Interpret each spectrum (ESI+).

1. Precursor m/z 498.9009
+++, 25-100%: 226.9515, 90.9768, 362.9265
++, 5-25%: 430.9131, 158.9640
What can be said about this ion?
Likely inorganic or metal-containing ion. Estimated probability 0.80. It comes off at 22.9 min.

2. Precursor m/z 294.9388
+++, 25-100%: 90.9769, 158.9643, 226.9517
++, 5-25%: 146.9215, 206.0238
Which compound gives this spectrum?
Probably not a sample metabolite as such: salt cluster ion, C4O4F6Na3+. Estimated probability 0.97. It comes off at 22.9 min.

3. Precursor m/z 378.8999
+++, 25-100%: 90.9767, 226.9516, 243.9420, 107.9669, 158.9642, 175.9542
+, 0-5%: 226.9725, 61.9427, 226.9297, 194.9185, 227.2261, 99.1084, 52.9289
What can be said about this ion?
Likely inorganic or metal-containing ion. Estimated probability 0.80. It comes off at 23.0 min.

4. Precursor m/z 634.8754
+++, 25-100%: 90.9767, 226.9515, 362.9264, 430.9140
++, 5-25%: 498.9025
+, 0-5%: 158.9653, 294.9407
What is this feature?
Likely inorganic or metal-containing ion. Estimated probability 0.80. It comes off at 23.0 min.

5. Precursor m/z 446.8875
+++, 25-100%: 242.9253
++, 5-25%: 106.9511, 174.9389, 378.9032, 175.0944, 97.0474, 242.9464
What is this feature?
Likely inorganic or metal-containing ion. Estimated probability 0.80. It comes off at 23.0 min.

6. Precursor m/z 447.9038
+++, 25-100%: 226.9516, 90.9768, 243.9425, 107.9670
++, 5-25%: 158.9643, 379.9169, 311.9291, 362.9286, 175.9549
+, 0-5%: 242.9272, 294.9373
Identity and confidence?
Likely inorganic or metal-containing ion. Estimated probability 0.80. It comes off at 23.0 min.

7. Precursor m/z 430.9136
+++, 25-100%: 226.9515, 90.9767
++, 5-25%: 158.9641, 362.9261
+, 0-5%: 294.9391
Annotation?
Likely inorganic or metal-containing ion. Estimated probability 0.80. It comes off at 23.1 min.

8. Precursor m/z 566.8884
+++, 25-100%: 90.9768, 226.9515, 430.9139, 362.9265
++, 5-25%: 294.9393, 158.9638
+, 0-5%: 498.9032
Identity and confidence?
Likely inorganic or metal-containing ion. Estimated probability 0.80. It comes off at 23.1 min.

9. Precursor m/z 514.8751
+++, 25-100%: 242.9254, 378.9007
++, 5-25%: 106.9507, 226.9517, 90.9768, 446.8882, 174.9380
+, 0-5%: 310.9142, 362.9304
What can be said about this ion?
Likely inorganic or metal-containing ion. Estimated probability 0.80. It comes off at 23.1 min.

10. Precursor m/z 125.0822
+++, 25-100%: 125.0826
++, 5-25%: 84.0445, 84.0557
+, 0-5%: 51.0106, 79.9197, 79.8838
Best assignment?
Best ion formula, uncertain: C5H9N4+. It comes off at 23.2 min.

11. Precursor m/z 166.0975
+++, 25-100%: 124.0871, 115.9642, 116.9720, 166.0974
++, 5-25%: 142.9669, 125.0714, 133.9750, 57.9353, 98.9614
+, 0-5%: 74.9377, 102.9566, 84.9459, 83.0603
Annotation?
Composition C8H12N3O+; not identified further. This scan alone may not settle the call. Much of the strong signal is not assigned to this ion. It comes off at 23.2 min.

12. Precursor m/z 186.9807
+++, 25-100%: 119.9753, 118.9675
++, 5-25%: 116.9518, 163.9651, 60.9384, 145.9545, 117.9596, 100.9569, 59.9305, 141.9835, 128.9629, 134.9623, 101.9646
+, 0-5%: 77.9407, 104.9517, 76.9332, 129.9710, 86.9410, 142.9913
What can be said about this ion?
Likely inorganic or metal-containing ion. Estimated probability 0.80. It comes off at 23.2 min.

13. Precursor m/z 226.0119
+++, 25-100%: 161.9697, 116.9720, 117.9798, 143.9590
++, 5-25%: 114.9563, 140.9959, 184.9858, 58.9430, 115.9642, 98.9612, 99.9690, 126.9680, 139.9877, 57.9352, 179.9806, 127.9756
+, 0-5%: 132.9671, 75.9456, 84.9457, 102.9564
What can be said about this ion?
Likely inorganic or metal-containing ion. Estimated probability 0.80. It comes off at 23.2 min.

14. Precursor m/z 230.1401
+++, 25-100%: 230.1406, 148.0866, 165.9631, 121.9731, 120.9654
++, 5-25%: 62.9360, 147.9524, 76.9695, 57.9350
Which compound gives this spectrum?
Composition C12H16N5+; not identified further. This scan alone may not settle the call. It comes off at 23.2 min.

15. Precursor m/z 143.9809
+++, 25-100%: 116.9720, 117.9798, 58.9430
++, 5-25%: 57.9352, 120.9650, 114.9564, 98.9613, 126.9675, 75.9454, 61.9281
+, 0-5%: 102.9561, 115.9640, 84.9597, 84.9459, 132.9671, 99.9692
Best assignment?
Likely inorganic or metal-containing ion. Estimated probability 0.80. It comes off at 23.2 min.

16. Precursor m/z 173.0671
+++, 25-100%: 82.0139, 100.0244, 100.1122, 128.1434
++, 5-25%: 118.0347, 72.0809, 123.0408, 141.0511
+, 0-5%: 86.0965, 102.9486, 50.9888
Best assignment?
Not annotated. It comes off at 23.2 min.

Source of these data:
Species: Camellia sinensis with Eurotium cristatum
Setting: 27 C fermentation temperature
Time: day 3
Medium: 15% initial moisture
Dataset: Chinese Hunan Fuzhuan brick tea project datasets
